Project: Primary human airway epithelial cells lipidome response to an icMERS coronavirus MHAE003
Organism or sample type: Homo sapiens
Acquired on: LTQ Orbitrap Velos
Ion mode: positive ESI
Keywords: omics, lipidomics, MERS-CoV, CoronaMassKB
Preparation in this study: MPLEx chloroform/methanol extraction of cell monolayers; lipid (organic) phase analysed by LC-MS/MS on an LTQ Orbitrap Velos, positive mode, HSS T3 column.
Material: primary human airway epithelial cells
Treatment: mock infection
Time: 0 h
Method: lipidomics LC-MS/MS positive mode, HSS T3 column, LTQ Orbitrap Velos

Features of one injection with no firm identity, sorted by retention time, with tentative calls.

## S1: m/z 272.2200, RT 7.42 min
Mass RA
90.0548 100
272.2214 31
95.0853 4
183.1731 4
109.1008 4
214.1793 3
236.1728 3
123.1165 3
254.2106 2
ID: Likely 2-(dodecanoylamino)propanoic acid, CCCCCCCCCCCC(=O)NC(C)C(=O)O or a close isomer (C15H29NO3, [M+H]+). Class: Carboxylic acids and derivatives.
Ranked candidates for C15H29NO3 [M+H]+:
2-(dodecanoylamino)propanoic acid, CCCCCCCCCCCC(=O)NC(C)C(=O)O (0.30)
N-Dodecanoyl-N-methylglycine, CCCCCCCCCCCC(=O)N(C)CC(=O)O (0.17)
none of these (0.53)
Assigned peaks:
90.0548 = C3H8NO2+ (C12H22O lost)
95.0853 = C7H11+ (C8H19NO3 lost)
272.2214 = C15H30NO3+ (precursor)

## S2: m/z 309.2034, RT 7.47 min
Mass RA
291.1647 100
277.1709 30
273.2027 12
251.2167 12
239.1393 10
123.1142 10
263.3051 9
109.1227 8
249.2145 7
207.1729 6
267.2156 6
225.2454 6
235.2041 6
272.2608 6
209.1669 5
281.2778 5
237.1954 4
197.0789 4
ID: Best ion formula, uncertain: C18H29O4+. A better scan would help confirm this. Some main peaks are unassigned, so the spectrum may be mixed.

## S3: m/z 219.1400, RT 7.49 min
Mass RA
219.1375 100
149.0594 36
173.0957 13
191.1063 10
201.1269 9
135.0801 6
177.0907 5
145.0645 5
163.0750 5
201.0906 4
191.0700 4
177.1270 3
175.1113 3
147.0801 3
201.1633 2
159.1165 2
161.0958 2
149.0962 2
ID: Low-mass fragments fit 149.0962 C10H13O+.

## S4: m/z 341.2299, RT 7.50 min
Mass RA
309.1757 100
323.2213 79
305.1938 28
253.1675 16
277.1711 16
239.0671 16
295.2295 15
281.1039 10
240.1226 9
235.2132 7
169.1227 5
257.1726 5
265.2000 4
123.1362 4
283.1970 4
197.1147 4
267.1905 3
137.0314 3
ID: Precursor loses H2O to 323.2213.

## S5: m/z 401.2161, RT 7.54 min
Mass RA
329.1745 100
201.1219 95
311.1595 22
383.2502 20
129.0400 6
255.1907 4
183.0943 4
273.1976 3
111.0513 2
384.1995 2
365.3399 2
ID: Ion formula C20H33O8+; adduct and structure open. A better scan would help confirm this. Some main peaks are unassigned, so the spectrum may be mixed.

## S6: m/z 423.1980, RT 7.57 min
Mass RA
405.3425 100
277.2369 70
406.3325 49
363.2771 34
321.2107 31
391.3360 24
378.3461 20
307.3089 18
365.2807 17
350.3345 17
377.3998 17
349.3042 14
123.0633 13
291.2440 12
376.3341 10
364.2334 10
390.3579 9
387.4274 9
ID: Ion formula C20H32NaO8+; adduct and structure open. Another ion of the same compound would help confirm this. Some main peaks are unassigned, so the spectrum may be mixed.

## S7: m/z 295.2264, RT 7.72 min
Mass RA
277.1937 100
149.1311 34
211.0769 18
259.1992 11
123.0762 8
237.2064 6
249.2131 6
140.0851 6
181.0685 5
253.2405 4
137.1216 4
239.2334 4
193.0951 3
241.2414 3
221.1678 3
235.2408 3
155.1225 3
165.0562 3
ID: Best ion formula, uncertain: C18H31O3+. A better scan would help confirm this. Some main peaks are unassigned, so the spectrum may be mixed.

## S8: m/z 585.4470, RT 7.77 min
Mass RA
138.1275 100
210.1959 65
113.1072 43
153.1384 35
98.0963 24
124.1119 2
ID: Low-mass fragments fit 153.1384 C9H17N2+, 138.1275 C9H16N+, 113.1072 C6H13N2+, 98.0963 C6H12N+.

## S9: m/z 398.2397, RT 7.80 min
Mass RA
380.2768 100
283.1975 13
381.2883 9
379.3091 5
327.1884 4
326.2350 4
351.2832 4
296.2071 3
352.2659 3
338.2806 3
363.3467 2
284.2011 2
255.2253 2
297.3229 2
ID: Best ion formula, uncertain: C21H33N3NaO3+. Another ion of the same compound would help confirm this. Some main peaks are unassigned, so the spectrum may be mixed.

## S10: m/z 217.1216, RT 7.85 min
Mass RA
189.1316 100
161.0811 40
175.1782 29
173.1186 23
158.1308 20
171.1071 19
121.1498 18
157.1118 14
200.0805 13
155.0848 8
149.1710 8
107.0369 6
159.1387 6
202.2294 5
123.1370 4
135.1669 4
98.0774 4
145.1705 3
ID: Best ion formula, uncertain: C14H17O2+. A better scan would help confirm this. Some main peaks are unassigned, so the spectrum may be mixed.

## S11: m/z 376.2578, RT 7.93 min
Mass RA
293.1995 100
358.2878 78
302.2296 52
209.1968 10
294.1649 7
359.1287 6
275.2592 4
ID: Ion formula C21H34N3O3+; adduct and structure open. Another ion of the same compound would help confirm this.

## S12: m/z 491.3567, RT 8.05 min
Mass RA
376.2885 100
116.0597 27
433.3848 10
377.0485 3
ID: Best ion formula, uncertain: C27H47N4O4+.
Assigned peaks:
376.2885 = C26H36N2+•

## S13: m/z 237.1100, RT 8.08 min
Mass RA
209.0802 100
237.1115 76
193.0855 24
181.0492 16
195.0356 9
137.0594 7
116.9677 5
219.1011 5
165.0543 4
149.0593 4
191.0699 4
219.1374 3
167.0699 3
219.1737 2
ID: Ion C13H17O4+, likely [M+H]+ of C13H16O4; structure open.
Assigned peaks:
137.0594 = C8H9O2+ (C5H8O2 lost)
165.0543 = C9H9O3+ (C4H8O lost)
181.0492 = C9H9O4+ (C4H8 lost)
193.0855 = C11H13O3+ (C2H4O lost)
209.0802 = C11H13O4+ (C2H4 lost)
219.1011 = C13H15O3+ (H2O lost)
237.1115 = C13H17O4+ (precursor)

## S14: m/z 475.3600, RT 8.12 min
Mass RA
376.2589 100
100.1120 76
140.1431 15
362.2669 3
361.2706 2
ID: Low-mass fragments fit 140.1431 C9H18N+, 100.1120 C6H14N+.

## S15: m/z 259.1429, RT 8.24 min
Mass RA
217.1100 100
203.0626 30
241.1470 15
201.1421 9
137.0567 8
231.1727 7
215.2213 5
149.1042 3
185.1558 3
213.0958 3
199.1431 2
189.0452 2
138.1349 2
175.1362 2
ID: Ion formula C15H19N2O2+; adduct and structure open. A better scan would help confirm this.
Assigned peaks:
217.1100 = C13H15NO2+•
